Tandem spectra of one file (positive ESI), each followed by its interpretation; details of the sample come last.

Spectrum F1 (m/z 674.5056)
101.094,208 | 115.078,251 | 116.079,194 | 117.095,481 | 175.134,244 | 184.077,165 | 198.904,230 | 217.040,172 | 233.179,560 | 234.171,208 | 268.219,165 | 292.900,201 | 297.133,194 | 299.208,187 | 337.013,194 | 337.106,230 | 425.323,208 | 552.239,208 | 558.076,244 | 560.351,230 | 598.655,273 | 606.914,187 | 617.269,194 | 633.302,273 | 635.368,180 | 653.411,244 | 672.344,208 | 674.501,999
Ion formula probably C33H72NO12+. This scan alone may not settle the call. Much of the strong signal is not assigned to this ion. Observed at 5.1 min.

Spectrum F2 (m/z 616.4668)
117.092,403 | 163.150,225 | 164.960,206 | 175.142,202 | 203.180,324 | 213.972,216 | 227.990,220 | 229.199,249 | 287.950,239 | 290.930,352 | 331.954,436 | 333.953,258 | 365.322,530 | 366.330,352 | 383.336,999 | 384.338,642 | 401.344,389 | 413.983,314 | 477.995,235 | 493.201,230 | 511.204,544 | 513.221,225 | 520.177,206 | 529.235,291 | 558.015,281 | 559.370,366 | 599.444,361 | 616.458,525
Ion formula probably C30H66NO11+. This scan alone may not settle the call. Much of the strong signal is not assigned to this ion. Observed at 4.9 min.

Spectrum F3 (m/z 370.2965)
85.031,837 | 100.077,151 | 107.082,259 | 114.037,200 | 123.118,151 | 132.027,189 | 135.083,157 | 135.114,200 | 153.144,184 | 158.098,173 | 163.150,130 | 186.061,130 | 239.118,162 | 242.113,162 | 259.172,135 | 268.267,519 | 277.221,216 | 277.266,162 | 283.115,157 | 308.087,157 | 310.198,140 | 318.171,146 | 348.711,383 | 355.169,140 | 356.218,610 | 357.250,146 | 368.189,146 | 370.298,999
Ion formula probably C21H40NO4+. This scan alone may not settle the call. Much of the strong signal is not assigned to this ion. Observed at 5.3 min.

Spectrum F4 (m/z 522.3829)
86.097,148 (C5H12N+) | 119.088,67 | 120.084,73 | 132.104,167 | 147.118,73 (C11H15+) | 175.152,73 | 199.148,70 (C15H19+) | 209.132,147 (C16H17+) | 213.171,103 | 215.148,64 | 223.147,68 (C17H19+) | 225.167,92 | 227.151,92 | 227.184,89 | 242.184,62 | 309.263,70 | 319.246,230 (C17H35O5+) | 321.258,83 | 337.259,438 (C17H37O6+) | 338.257,73 | 355.271,68 | 382.337,71 | 468.353,999 | 469.350,385 (C27H49O6+ (C3H3N lost)) | 470.362,131 | 486.358,554 (C30H48NO4+ (2 H2O lost)) | 487.369,240 | 504.367,266 (C30H50NO5+ (H2O lost))
The ion is C30H52NO6+. Likely class: Steroids and steroid derivatives. Observed at 4.8 min.

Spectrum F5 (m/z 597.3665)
121.086,118 (C5H13O3+) | 165.057,108 | 180.105,999 | 181.110,534 | 182.116,111 | 199.147,131 (C15H19+) | 232.180,115 (C14H22N3+) | 232.991,111 | 303.145,138 (C15H19N4O3+) | 303.179,436 | 304.175,704 (C14H26NO6+) | 305.174,174 | 344.179,242 (C15H26N3O6+) | 345.191,111 (C18H25N4O3+) | 365.326,141 (C21H41N4O+) | 367.307,383 (C20H39N4O2+) | 383.338,216 (C21H43N4O2+) | 385.310,406 (C26H41O2+) | 401.342,144 (C27H45O2+) | 414.254,144 | 457.315,115 | 469.249,134 (C30H33N2O3+) | 479.526,111 | 519.258,131 | 548.252,118 | 573.280,167 | 593.341,115 | 594.341,318
The ion is C33H49N4O6+. Likely class: Tetrapyrroles and derivatives. This scan alone may not settle the call. Observed at 4.8 min.

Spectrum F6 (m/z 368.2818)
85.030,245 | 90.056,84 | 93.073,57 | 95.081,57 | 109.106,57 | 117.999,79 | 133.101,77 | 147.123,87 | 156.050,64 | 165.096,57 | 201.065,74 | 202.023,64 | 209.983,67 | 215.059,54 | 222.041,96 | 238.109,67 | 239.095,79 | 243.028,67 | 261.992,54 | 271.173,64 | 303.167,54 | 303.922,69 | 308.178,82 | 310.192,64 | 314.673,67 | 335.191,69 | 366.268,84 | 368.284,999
Small ions: 133.101 C10H13+, 90.056 C3H8NO2+. Observed at 5.0 min.

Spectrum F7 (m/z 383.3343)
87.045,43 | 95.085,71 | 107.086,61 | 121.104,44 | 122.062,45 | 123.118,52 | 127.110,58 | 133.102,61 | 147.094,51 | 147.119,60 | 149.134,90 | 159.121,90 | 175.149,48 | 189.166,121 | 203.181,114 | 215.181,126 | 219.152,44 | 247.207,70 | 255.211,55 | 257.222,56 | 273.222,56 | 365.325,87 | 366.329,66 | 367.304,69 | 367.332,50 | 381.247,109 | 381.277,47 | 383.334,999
Ion formula probably C27H43O+. This scan alone may not settle the call. Observed at 5.3 min.

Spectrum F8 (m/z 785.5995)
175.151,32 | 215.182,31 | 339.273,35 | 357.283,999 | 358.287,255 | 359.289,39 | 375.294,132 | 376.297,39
The ion is C48H81O8+. This scan alone may not settle the call. Much of the strong signal is not assigned to this ion. Observed at 5.2 min.

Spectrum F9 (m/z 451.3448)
121.101,71 (C9H13+) | 122.073,64 | 123.119,81 | 135.121,124 | 140.071,128 | 147.117,97 (C11H15+) | 157.090,107 | 167.020,64 | 168.071,74 | 177.018,71 | 189.168,71 | 239.104,78 | 241.198,76 | 254.124,76 | 279.921,83 | 287.145,67 | 291.993,83 | 292.195,86 | 315.178,76 | 366.022,76 | 368.984,78 | 371.322,71 | 371.360,69 | 397.315,162 | 406.321,88 | 415.323,999 (C27H43O3+ (2 H2O lost)) | 416.044,67 | 416.323,224
Ion formula probably C27H47O5+. This scan alone may not settle the call. Observed at 5.1 min.

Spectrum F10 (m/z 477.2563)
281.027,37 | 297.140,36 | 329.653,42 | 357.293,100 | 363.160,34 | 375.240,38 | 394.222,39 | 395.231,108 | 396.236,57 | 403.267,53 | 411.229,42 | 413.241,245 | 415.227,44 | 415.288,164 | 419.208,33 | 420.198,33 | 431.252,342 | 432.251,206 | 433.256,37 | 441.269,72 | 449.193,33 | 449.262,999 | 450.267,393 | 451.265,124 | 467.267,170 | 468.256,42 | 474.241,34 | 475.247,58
Neutral losses: CO to 449.262, CH2O2 to 431.252, CH2O2 + H2O to 413.241. Observed at 5.2 min.

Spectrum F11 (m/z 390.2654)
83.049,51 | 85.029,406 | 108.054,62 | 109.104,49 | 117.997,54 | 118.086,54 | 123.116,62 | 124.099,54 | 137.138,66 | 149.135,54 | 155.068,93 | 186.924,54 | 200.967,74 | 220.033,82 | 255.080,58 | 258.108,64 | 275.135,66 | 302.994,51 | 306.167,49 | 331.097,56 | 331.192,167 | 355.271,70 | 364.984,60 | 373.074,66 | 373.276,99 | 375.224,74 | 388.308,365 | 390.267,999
Ion formula probably C23H36NO4+. Observed at 5.0 min.

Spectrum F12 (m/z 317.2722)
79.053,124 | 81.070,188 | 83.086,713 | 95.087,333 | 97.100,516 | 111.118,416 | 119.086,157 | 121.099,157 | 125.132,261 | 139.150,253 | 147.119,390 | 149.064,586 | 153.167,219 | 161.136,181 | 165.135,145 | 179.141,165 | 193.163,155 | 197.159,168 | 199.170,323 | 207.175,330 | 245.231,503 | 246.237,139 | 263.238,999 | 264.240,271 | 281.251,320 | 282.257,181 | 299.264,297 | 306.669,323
Neutral losses: 2 H2O to 281.251. Small ions: 125.132 C9H17+, 111.118 C8H15+, 97.100 C7H13+, 83.086 C6H11+, 81.070 C6H9+. Observed at 4.9 min.

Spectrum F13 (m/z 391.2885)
99.045,50 (C5H7O2+) | 105.068,72 | 109.100,46 (C8H13+) | 119.090,109 (C6H15S+) | 131.086,66 (C10H11+) | 147.119,84 | 159.121,77 (C9H19S+) | 163.152,53 | 169.105,44 (C10H17S+) | 176.161,47 | 207.142,47 (C10H23O2S+) | 209.138,57 | 213.170,93 | 215.180,55 (C16H23+) | 223.149,62 | 227.182,114 (C14H27S+) | 245.150,70 | 247.172,77 (C13H27O2S+) | 254.219,55 | 257.193,86 (C15H29OS+) | 319.248,63 (C21H35S+ (H8O4 lost)) | 320.243,44 | 337.257,329 (C21H37OS+ (3 H2O lost)) | 338.261,52 | 355.266,999 (C21H39O2S+ (2 H2O lost)) | 356.272,110 | 373.283,265 | 374.281,145
Ion formula probably C21H43O4S+. Observed at 4.9 min.

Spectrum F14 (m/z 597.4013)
111.123,129 | 127.113,87 | 141.020,105 | 145.102,118 (C11H13+) | 147.118,108 (C11H15+) | 159.036,139 | 159.122,108 | 174.035,108 | 177.042,171 | 180.101,110 | 199.151,92 | 201.164,110 (C15H21+) | 203.183,137 | 205.120,84 | 215.185,239 | 234.246,108 | 255.215,110 | 287.272,84 (C21H35+) | 367.338,999 (C27H43+) | 368.344,455 | 369.317,174 (C26H41O+) | 383.326,105 | 385.344,223 (C27H45O+) | 386.357,189 | 401.341,95 (C27H45O2+) | 403.356,87 (C27H47O2+) | 411.160,118 | 543.386,116 (C30H55O8+ (C3H2O lost))
Ion formula probably C33H57O9+. Likely class: Steroids and steroid derivatives. Observed at 5.3 min.

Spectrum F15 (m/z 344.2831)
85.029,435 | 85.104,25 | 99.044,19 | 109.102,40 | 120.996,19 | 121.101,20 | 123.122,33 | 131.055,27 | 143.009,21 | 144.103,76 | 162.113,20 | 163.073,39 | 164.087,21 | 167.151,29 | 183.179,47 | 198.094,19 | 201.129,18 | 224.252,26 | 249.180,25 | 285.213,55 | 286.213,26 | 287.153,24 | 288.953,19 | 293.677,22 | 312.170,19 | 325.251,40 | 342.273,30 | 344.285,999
Small ions: 144.103 C7H14NO2+, 109.102 C8H13+, 85.029 C4H5O2+. Observed at 5.0 min.

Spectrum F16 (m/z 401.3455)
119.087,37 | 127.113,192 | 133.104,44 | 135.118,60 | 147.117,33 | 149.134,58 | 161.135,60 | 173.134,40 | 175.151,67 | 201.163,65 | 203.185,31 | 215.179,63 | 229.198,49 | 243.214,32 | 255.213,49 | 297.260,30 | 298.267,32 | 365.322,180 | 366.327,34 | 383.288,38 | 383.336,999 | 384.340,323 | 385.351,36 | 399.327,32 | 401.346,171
Ranked ion formulas (unconfirmed): C24H49O2S+, score 0.16. Neutral losses: H2O to 383.336, 2 H2O to 365.322. Small ions: 135.118 C10H15+, 127.113 C8H15O+. Observed at 5.3 min.

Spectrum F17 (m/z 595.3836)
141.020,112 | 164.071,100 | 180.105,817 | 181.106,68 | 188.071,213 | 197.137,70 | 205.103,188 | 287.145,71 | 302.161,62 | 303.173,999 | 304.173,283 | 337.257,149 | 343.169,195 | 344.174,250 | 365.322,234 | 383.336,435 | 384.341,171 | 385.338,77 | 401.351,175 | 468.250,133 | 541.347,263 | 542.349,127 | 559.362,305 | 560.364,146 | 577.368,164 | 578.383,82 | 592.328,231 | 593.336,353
The ion is C33H55O9+. This scan alone may not settle the call. Observed at 4.8 min.

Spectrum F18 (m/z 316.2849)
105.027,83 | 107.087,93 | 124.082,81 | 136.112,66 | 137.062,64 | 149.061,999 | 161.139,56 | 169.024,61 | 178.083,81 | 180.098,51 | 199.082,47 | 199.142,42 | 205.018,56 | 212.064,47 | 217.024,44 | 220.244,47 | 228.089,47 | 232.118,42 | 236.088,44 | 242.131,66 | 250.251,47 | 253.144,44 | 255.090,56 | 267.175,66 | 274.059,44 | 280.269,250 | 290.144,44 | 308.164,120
Ion formula probably C18H38NO3+. Much of the strong signal is not assigned to this ion. Observed at 4.8 min.

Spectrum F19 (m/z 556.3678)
103.057,138 (C5H11S+) | 119.085,138 (C9H11+) | 120.082,205 | 133.104,93 (C7H17S+) | 136.076,109 (C8H10NO+) | 165.059,146 (C6H13O3S+) | 166.088,314 (C6H16NO2S+) | 177.133,132 | 182.085,522 (C6H16NO3S+) | 189.131,140 (C10H21OS+) | 201.165,143 (C15H21+) | 209.135,253 (C13H21S+) | 213.169,107 | 254.196,107 (C15H28NS+) | 264.110,152 | 291.207,98 | 337.256,180 (C21H37OS+) | 448.201,121 | 495.191,107 | 502.331,679 | 503.330,109 | 520.348,999 (C30H50NO4S+ (2 H2O lost)) | 521.341,250 | 522.364,261 | 538.354,525 (C30H52NO5S+ (H2O lost)) | 539.359,135 | 553.309,118 | 554.342,140
Ion formula probably C30H54NO6S+. Likely class: Steroids and steroid derivatives. Observed at 4.9 min.

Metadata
Organism: Homo sapiens
Instrument: impact
Study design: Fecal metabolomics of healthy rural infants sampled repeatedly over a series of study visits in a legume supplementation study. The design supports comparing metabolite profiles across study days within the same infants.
Run details: clinical group: healthy; extract: ethanol-water (9:1); method: C18 reverse phase, ESI positive, Maxis Impact HD; time: day 6; material: feces
Study: Malawi Legume Study
MassIVE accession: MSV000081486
